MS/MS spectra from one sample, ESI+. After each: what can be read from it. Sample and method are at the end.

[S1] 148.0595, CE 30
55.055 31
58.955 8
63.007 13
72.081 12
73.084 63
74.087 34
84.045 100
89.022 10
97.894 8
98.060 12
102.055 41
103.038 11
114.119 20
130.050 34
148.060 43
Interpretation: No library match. No confident formula. Neutral losses: H2O to 130.050, CH2O2 to 102.055, CH2O2 + H2O to 84.045. Fragments with one fitting formula: 130.050 C5H8NO3+, 102.055 C4H8NO2+, 98.060 C5H8NO+, 84.045 C4H6NO+, 72.081 C4H10N+. Possible markers: 84.045 (glutamate or glutamine fragment). The spectrum may be mixed. RT 10.2 min.

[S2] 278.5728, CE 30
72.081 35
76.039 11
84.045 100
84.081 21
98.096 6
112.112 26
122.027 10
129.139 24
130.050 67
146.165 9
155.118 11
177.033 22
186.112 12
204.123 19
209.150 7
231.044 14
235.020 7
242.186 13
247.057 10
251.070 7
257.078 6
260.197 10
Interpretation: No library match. No confident formula. Fragments with one fitting formula: 76.039 C2H6NO2+, 72.081 C4H10N+. The spectrum may be mixed. RT 10.1 min.

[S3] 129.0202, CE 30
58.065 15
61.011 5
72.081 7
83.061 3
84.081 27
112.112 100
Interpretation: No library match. No confident formula. The spectrum may be mixed. RT 10.2 min.

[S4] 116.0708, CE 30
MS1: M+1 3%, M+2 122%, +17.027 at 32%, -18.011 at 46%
70.065 100 C4H8N+ loss of CH2O2
116.071 30 C5H10NO2+ precursor
Interpretation: C5H10NO2+; most likely C5H9NO2 as [M+H]+. No structure assigned. Class: Carboxylic acids and derivatives. This scan alone may not settle the call. RT 10.3 min.
Chance of each structure for C5H9NO2 [M+H]+: Proline, O=C(O)C1CCCN1 32%; not listed 68%

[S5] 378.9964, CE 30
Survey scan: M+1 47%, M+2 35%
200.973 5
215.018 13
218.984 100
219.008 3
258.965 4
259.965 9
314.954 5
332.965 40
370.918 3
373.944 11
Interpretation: Reads as inorganic or metal-containing ion. RT 10.1 min.

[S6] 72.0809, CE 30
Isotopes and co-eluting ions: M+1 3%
55.055 3 C4H7+ loss of NH3
57.058 1
72.081 100 C4H10N+ precursor
Interpretation: Ion formula C4H10N+; adduct and structure open. May be an in-source fragment. RT 10.1 min.

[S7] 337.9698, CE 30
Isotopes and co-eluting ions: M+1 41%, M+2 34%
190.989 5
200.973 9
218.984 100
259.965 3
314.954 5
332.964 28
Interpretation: Reads as inorganic or metal-containing ion. RT 10.1 min.

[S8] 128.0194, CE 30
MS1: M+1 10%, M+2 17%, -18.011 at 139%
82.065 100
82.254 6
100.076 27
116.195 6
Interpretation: Reads as inorganic or metal-containing ion. This scan alone may not settle the call. RT 10.3 min.

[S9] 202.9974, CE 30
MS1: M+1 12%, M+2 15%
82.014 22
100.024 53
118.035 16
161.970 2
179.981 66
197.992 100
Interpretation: Probably not a sample metabolite as such: magnesium adduct ion, MgC4H7N2O4S+. RT 10.1 min.

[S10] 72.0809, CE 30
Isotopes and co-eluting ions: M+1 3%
55.055 4 C4H7+ loss of NH3
57.058 1
72.081 100 C4H10N+ precursor
Interpretation: Ion formula C4H10N+; adduct and structure open. May be an in-source fragment. RT 10.2 min.

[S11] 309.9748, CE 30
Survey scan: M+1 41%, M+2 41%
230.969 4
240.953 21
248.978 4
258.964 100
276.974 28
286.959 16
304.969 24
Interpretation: Reads as inorganic or metal-containing ion. RT 10.1 min.

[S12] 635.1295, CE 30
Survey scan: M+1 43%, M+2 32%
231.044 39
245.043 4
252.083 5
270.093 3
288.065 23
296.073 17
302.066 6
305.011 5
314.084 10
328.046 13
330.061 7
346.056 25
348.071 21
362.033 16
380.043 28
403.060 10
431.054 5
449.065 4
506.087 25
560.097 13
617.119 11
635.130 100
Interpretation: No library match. No confident formula. Neutral losses: H2O to 617.119, C2H5NO2 to 560.097, C5H7NO3 to 506.087. RT 10.1 min.

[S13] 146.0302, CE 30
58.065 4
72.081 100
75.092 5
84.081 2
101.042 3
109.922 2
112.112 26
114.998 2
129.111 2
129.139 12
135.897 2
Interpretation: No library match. No confident formula. The spectrum may be mixed. RT 10.1 min.

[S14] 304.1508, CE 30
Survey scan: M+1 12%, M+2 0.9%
58.065 3
70.065 3
102.055 3
114.055 26 C5H8NO2+ from *CN1CCC1C(=O)O
141.102 9 C7H13N2O+ loss of C5H9NO5
142.086 4 C7H12NO2+ loss of C5H10N2O4
145.097 3
157.097 5 C7H13N2O2+ loss of C5H9NO4
168.113 3
185.092 100 C8H13N2O3+ loss of C4H9NO3
186.076 5 C8H12NO4+ from *C(CCN1CCC1C(=O)O)C(=O)O
196.108 5 C9H14N3O2+ loss of C3H8O4
203.103 5 C8H15N2O4+ loss of C4H7NO2
214.119 3
215.103 3
240.135 6 C11H18N3O3+ loss of CH2O2 + H2O
258.145 2
268.130 2
286.140 61 C12H20N3O5+ loss of H2O
304.151 17 C12H22N3O6+ precursor
Interpretation: Likely Nicotianamine, NC(CCNC(CCN1CCC1C(=O)O)C(=O)O)C(=O)O (C12H21N3O6, [M+H]+). Class: Carboxylic acids and derivatives. RT 10.1 min.
Chance of each structure for C12H21N3O6 [M+H]+: Nicotianamine, NC(CCNC(CCN1CCC1C(=O)O)C(=O)O)C(=O)O 76%; not listed 24%

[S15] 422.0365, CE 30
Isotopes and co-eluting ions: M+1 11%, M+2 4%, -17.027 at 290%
97.029 100 C5H5O2+
113.035 3
176.995 2
227.066 3
274.972 2
318.929 2
336.940 2
405.010 4 C9H15N2O12P2+ loss of NH3
Interpretation: Likely Uridine 5'-diphosphate, O=c1ccn(C2OC(COP(=O)(O)OP(=O)(O)O)C(O)C2O)c(=O)[nH]1 (C9H14N2O12P2, [M+NH4]+). Class: Pyrimidine nucleotides. RT 10.1 min.
Chance of each structure for C9H14N2O12P2 [M+NH4]+: Uridine 5'-diphosphate, O=c1ccn(C2OC(COP(=O)(O)OP(=O)(O)O)C(O)C2O)c(=O)[nH]1 87%; not listed 13%

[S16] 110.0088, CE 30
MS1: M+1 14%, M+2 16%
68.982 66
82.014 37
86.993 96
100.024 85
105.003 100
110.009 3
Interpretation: Probably not a sample metabolite as such: magnesium adduct ion, MgC3H4NO2+. RT 10.1 min.

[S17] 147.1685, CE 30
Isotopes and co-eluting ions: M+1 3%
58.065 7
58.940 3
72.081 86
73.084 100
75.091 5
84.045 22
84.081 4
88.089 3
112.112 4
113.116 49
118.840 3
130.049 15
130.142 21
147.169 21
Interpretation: Ion formula C7H20N3+; adduct and structure open. What was isolated is the M+1 isotope of that ion. RT 10.2 min.

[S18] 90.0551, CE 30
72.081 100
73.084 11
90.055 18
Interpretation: Ion formula C3H8NO2+; adduct and structure open. Some main peaks are unassigned, so the spectrum may be mixed. RT 10.2 min.

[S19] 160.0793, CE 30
65.006 2
67.054 3
69.070 3
72.081 100 C4H10N+ loss of C3H4OS
89.107 5
95.049 8 C6H7O+ loss of CH7NS
96.081 10 C6H10N+ from *CCCCCC#N
105.045 3
126.128 16
142.996 5
143.154 4
160.079 8 C7H14NOS+ precursor
Interpretation: Likely 6-methylsulfinylhexanenitrile, C[S+]([O-])CCCCCC#N (C7H13NOS, [M+H]+). The spectrum may be mixed. RT 10.2 min.
Chance of each structure for C7H13NOS [M+H]+: 6-methylsulfinylhexanenitrile, C[S+]([O-])CCCCCC#N 72%; not listed 28%

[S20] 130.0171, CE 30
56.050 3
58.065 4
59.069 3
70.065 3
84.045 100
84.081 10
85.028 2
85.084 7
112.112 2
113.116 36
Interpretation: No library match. No confident formula. The spectrum may be mixed. RT 10.1 min.

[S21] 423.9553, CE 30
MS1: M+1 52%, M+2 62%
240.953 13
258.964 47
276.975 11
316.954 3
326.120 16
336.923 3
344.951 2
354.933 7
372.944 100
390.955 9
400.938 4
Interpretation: Reads as inorganic or metal-containing ion. RT 10.1 min.

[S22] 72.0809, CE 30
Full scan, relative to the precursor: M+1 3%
55.055 5 C4H7+ loss of NH3
57.058 2
72.081 100 C4H10N+ precursor
Interpretation: Ion formula C4H10N+; adduct and structure open. May be an in-source fragment. RT 10.2 min.

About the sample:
Source: Arabidopsis thaliana
Acquired on: Thermo Q Exactive HF hybrid Orbitrap
Method: HILIC amide, positive mode
Material: plant tissue
Dataset: Arabidopsis Nit1 knockout metabolomics
Repository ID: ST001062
